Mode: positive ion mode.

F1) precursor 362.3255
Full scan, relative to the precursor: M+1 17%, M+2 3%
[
56.050|4 = C3H6N+
57.070|15 = C4H9+
58.066|4 = C3H8N+
68.050|3 = C4H6N+
70.065|41 = C4H8N+
71.086|5 = C5H11+
72.081|5 = C4H10N+
84.081|4 = C5H10N+
86.097|3 = C5H12N+
88.076|3 = C4H10NO+
132.102|18 = C6H14NO2+
146.118|13 = C7H16NO2+
205.118|3
212.238|4 = C14H30N+
298.187|3
300.290|40 = C18H38NO2+ (loss of C2H6O2)
343.979|3
362.328|100 = precursor
]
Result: Tentatively CCCCCCCCCCCCN(CCOCCO)CCOCCO or a related isomer (C20H43NO4, [M+H]+). Likely class: Organonitrogen compounds. (p = 0.62). RT = 4.2 min Energy setting: 53.
Candidates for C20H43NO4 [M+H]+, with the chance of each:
- 0.62 CCCCCCCCCCCCN(CCOCCO)CCOCCO
- 0.38 something else

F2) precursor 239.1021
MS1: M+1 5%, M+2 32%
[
89.039|10 = C7H5+
90.042|11
99.000|5
115.055|6 = C9H7+
116.057|8
117.066|9 = C4H9N2O2+
125.016|95
126.019|100 = C5H4NO3+
128.063|5
129.065|13
130.073|8
154.074|7
164.035|8 = C8H6NO3+ (loss of C3H9NO)
180.066|13 = C9H10NO3+ (loss of C2H5NO)
208.061|10 = C10H10NO4+ (loss of CH5N)
221.093|14 = C11H13N2O3+ (loss of H2O)
239.103|40 = precursor
]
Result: Best ion formula, uncertain: C11H15N2O4+. This scan alone may not settle the call. (p = 0.81). RT = 4.3 min Energy setting: 53.

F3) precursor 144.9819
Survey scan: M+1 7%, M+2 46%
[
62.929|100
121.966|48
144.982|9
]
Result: Likely inorganic or metal-containing ion. (p = 0.80). RT = 4.3 min Energy setting: 53.

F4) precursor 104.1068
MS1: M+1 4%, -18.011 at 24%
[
58.066|48 = C3H8N+ dimethyliminium
60.081|48 = C3H10N+ protonated trimethylamine
63.044|5
65.023|5
85.107|5
88.993|5
104.107|100 = precursor
]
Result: Likely Choline, C[N+](C)(C)CCO (C5H14NO, [M]+). Likely class: Organonitrogen compounds. (p = 0.88). RT = 4.3 min Energy setting: 53.
Candidates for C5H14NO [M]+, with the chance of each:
- 0.88 Choline, C[N+](C)(C)CCO
- 0.12 something else

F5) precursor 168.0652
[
53.039|6 = C4H5+
63.023|4 = C5H3+
65.039|7 = C5H5+
67.055|15 = C5H7+
89.039|40 = C7H5+ (loss of CH5NO3)
90.047|16 = C7H6+•
94.066|17 = C6H8N+ (loss of C2H2O3)
100.997|21
106.065|4 = C7H8N+ (loss of CH2O3)
122.060|5 = C7H8NO+ (loss of CH2O2)
127.013|100
150.055|34 = C8H8NO2+ (loss of H2O)
168.066|8 = precursor
]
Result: Likely Pyridoxal, Cc1ncc(CO)c(C=O)c1O (C8H9NO3, [M+H]+). Likely class: Pyridines and derivatives. (p = 0.74) The spectrum may be mixed. RT = 4.3 min Energy setting: 53.
Candidates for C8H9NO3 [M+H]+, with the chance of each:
- 0.74 Pyridoxal, Cc1ncc(CO)c(C=O)c1O
- 0.26 something else

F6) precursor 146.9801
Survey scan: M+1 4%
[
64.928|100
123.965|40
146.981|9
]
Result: Likely inorganic or metal-containing ion. (p = 0.65). RT = 4.3 min Energy setting: 53.

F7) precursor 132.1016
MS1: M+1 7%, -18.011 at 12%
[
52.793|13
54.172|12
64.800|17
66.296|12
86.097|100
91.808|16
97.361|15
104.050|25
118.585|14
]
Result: Ion formula C6H14NO2+; adduct and structure open. This scan alone may not settle the call. RT = 4.4 min Energy setting: 53.

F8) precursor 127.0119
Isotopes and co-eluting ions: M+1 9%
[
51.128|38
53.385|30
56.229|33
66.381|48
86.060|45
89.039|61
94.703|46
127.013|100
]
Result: Ion formula C7H6Cl+; adduct and structure open. The selected precursor is its M+2 isotope peak. RT = 4.4 min Energy setting: 53.

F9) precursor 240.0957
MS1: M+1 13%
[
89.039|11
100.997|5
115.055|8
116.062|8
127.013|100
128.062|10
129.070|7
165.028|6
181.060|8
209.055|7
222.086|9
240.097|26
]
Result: Ion formula C13H17ClNO+; adduct and structure open. The selected precursor is its M+2 isotope peak. RT = 4.4 min Energy setting: 53.

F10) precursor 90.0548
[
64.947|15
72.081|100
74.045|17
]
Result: Ion formula C3H8NO2+; adduct and structure open. Some main peaks are unassigned, so the spectrum may be mixed. RT = 4.4 min Energy setting: 53.

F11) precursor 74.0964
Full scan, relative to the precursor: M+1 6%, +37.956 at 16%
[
50.944|3
51.653|3
58.066|11 = C3H8N+ (loss of CH4)
59.073|8
74.097|100 = precursor
]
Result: C4H12N+; most likely C4H11N as [M+H]+. No structure assigned. Likely class: Organonitrogen compounds. (p = 0.81). RT = 4.4 min Energy setting: 53.
Candidates, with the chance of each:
- 0.30 N,N-Dimethylethylamine, CCN(C)C as [M+H]+
- 0.14 Tetramethylammonium, C[N+](C)(C)C as [M]+
- 0.11 Sec-Butylamine, CCC(C)N as [M+H]+
- 0.11 Diethylamine, CCNCC as [M+H]+
- 0.34 something else

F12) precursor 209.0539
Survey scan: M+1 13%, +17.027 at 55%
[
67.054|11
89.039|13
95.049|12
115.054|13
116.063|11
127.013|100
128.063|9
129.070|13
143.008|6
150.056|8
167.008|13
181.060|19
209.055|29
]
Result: Ion formula C12H12ClO+; adduct and structure open. The selected precursor is its M+2 isotope peak. RT = 4.4 min Energy setting: 53.

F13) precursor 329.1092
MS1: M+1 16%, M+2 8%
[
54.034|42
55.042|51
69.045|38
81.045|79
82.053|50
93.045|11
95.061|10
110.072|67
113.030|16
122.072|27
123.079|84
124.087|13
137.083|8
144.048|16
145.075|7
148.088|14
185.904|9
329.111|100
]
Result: Formula candidates: C13H21N4O2S2+ (score 0.54, explains 94%); C12H17N4O7+ (score 0.10, explains 85%). If right, neutral C13H20N4O2S2, [M+H]+. If C13H21N4O2S2+: peaks explained: 148.088 C8H10N3+, 144.048 C6H10NOS+, 137.083 C6H9N4+, 124.087 C6H10N3+, 122.072 C6H8N3+, 110.072 C5H8N3+, 95.061 C5H7N2+, 93.045 C5H5N2+, 81.045 C4H5N2+, 69.045 C3H5N2+, 54.034 C3H4N+. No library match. RT = 4.5 min Energy setting: 53.

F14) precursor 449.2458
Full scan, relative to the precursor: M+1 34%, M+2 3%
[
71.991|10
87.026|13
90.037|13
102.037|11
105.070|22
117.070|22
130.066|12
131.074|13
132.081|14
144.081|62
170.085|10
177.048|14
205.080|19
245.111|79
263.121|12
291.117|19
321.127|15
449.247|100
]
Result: Formula candidates: C24H37N2O4S+ (score 0.76, explains 88%). If C24H37N2O4S+: assigned ions: 321.127 C16H21N2O3S+, 291.117 C15H19N2O2S+, 263.121 C14H19N2OS+, 245.111 C14H17N2S+, 205.080 C11H13N2S+, 177.048 C9H9N2S+, 144.081 C10H10N+, 132.081 C9H10N+, 130.066 C9H8N+, 117.070 C9H9+, 105.070 C8H9+, 102.037 C4H8NS+, 90.037 C3H8NS+, 87.026 C4H7S+, 71.991 C2H2NS+. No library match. RT = 4.5 min Energy setting: 53.

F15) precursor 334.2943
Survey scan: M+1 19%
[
57.070|11 = C4H9+
58.905|9
70.065|30 = C4H8N+
124.081|11
132.102|14 = C6H14NO2+
146.118|15 = C7H16NO2+
217.844|11
222.879|11
258.190|12
272.259|42 = C16H34NO2+ (loss of C2H6O2)
334.296|100 = precursor
]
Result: Tentatively 2-[2-[decyl-[2-(2-hydroxyethoxy)ethyl]amino]ethoxy]ethanol, CCCCCCCCCCN(CCOCCO)CCOCCO or a related isomer (C18H39NO4, [M+H]+). (p = 0.69). RT = 4.5 min Energy setting: 53.
Candidates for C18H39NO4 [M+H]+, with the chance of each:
- 0.69 2-[2-[decyl-[2-(2-hydroxyethoxy)ethyl]amino]ethoxy]ethanol, CCCCCCCCCCN(CCOCCO)CCOCCO
- 0.31 something else

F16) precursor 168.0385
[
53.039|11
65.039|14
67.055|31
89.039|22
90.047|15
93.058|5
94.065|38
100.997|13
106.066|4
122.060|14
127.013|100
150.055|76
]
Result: Ion formula C9H9ClN+; adduct and structure open. The selected precursor is its M+2 isotope peak. The spectrum may be mixed. RT = 4.5 min Energy setting: 53.

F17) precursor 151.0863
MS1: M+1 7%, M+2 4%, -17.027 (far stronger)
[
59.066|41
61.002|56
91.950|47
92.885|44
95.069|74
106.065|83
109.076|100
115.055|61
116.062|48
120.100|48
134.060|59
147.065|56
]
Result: Best ion formula, uncertain: C8H11N2O+. RT = 4.5 min Energy setting: 53.

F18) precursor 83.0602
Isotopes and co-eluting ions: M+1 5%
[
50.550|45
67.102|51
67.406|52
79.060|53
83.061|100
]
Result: Ion formula C4H7N2+; adduct and structure open. This scan alone may not settle the call. Some main peaks are unassigned, so the spectrum may be mixed. RT = 4.6 min Energy setting: 53.

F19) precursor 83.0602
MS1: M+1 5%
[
50.199|26
54.453|32
56.050|100 = C3H6N+ (loss of HCN)
67.300|27
]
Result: C4H7N2+; most likely C4H6N2 as [M+H]+. No structure assigned. This scan alone may not settle the call. (p = 0.90). RT = 4.6 min Energy setting: 53.
Candidates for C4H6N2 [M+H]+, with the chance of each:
- 0.34 Fomepizole, Cc1cn[nH]c1
- 0.06 4-methylimidazole, Cc1cnc[nH]1
- 0.60 something else

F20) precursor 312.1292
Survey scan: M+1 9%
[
55.030|9 = C2H3N2+
59.887|10
71.061|13 = C3H7N2+
73.880|9
91.950|18
110.035|31 = C4H4N3O+
135.943|9
180.088|100 = C7H10N5O+
]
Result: Tentatively N2,N2-Dimethylguanosine, CN(C)c1nc2c(ncn2C2OC(CO)C(O)C2O)c(=O)[nH]1 or a related isomer (C12H17N5O5, [M+H]+). Likely class: Purine nucleosides. (p = 0.62). RT = 4.6 min Energy setting: 53.
Candidates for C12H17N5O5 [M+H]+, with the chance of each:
- 0.50 N2,N2-Dimethylguanosine, CN(C)c1nc2c(ncn2C2OC(CO)C(O)C2O)c(=O)[nH]1
- 0.50 something else

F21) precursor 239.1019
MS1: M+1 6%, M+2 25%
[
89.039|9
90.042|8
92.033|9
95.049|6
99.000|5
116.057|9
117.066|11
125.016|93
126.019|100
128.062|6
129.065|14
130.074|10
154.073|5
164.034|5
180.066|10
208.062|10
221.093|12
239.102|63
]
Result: Ion formula C13H17ClNO+; adduct and structure open. The selected precursor is its M+1 isotope peak. RT = 4.6 min Energy setting: 53.

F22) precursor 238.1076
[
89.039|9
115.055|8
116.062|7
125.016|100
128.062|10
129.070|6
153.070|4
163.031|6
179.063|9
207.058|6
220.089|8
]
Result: No confident formula. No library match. The spectrum may be mixed. RT = 4.6 min Energy setting: 53.

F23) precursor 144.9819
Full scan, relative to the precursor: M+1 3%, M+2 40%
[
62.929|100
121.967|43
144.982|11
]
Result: Likely inorganic or metal-containing ion. (p = 0.80). RT = 4.6 min Energy setting: 53.

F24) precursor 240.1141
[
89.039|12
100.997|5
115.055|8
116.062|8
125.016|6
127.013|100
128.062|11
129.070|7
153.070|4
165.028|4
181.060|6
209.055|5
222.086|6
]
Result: No confident formula. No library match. The spectrum may be mixed. RT = 4.6 min Energy setting: 53.

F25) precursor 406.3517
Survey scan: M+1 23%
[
57.070|10 = C4H9+
58.065|12 = C3H8N+
70.065|30 = C4H8N+
91.949|10
210.909|11
279.150|9
300.290|15 = C18H38NO2+
308.817|13
364.358|12
406.354|100 = precursor
]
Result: Best ion formula, uncertain: C22H48NO5+. This scan alone may not settle the call. (p = 0.69). RT = 4.6 min Energy setting: 53.
Candidates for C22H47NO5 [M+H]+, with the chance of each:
- 0.30 CCCCCCCCCCCCN(CCOCCO)CCOCCOCCO
- 0.70 something else

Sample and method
Organism or sample type: Rattus norvegicus
Instrument: Thermo Q Exactive Orbitrap
Study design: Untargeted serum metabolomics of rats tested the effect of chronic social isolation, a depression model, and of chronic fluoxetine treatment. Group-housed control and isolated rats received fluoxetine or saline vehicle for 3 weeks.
Sample metadata: health: chronic social isolation (depression model); treatment: fluoxetine; time: 3 weeks treatment; dose: 15 mg/kg/day; material: serum
Study: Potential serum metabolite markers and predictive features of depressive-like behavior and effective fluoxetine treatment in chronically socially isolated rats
